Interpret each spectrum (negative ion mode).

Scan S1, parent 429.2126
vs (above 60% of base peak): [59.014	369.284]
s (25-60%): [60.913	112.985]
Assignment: Tentative composition C21H33O9-. Another ion of the same compound would help confirm this. Much of the strong signal is not assigned to this ion. The spectrum may be mixed. It comes off at 1154 s. Collision energy 30.

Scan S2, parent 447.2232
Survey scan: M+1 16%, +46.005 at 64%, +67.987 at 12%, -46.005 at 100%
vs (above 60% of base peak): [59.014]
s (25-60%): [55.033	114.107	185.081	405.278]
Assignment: Tentative composition C21H35O10-. It comes off at 1155 s. Collision energy 30.
Annotated peaks: 185.081 C9H13O4-; 59.014 C2H3O2-

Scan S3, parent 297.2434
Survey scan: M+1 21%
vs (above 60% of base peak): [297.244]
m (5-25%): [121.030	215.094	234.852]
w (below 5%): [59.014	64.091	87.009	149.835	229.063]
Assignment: Ion formula C18H33O3-; adduct and structure open. A better scan would help confirm this. It comes off at 1155 s. Collision energy 30.

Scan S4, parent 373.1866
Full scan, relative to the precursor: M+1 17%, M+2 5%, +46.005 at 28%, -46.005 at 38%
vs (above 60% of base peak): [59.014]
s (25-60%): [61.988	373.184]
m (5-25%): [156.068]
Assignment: Tentative composition C18H29O8-. It comes off at 1155 s. Collision energy 30.
Annotated peaks: 373.184 C18H29O8- precursor; 59.014 C2H3O2-

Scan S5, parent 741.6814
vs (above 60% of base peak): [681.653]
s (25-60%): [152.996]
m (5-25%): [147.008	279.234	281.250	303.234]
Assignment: Tentative composition C45H90NO6-. What was isolated is the M+1 isotope of that ion. The spectrum may be mixed. It comes off at 1155 s. Collision energy 30.

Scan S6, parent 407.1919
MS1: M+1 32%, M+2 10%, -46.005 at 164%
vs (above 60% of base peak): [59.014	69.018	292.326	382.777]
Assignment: Tentative composition C18H31O10-. A better scan would help confirm this. It comes off at 1156 s. Collision energy 30.

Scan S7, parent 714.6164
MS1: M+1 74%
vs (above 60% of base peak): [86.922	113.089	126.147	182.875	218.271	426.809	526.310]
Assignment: Tentative composition C43H85ClNO4-. Another ion of the same compound would help confirm this. Much of the strong signal is not assigned to this ion. It comes off at 1156 s. Collision energy 30.

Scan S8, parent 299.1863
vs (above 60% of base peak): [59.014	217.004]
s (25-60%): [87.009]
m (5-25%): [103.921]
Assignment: Tentative composition C16H27O5-. A better scan would help confirm this. The spectrum may be mixed. It comes off at 1156 s. Collision energy 30.

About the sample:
Source: Caenorhabditis elegans
Mass spectrometer: Thermo Orbitrap ID-X Tribrid
Study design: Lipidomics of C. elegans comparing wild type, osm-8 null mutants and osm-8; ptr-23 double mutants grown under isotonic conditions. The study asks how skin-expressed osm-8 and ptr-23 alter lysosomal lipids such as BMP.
Run details: genotype: wild type; material: whole worms (day 1 adults); medium: NGM plates with OP50, 51 mM NaCl; time: day 1 adult; method: negative mode lipidomics, C18
Data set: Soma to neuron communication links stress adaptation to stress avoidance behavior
